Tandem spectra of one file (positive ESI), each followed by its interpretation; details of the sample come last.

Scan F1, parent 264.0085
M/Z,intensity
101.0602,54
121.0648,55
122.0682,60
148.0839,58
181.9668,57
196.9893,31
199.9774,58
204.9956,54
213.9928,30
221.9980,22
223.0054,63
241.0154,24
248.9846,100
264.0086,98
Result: Mass differences fit C2H2O to 221.9980. RT 1080 s.

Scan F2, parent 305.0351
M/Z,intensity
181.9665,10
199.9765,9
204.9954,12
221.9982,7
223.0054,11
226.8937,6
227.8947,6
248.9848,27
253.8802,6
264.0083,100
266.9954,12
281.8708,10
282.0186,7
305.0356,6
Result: Reads as iron adduct ion (FeC13H15NO4+). Estimated probability 0.83. RT 1084 s.

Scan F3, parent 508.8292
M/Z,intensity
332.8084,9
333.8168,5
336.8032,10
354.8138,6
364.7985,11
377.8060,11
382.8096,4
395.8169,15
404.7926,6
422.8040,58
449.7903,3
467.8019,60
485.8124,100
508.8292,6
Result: Likely inorganic or metal-containing ion. Estimated probability 0.80. RT 1088 s.

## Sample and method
Sample origin: Piper betle
MS platform: Q Exactive
Material: stem
Dataset: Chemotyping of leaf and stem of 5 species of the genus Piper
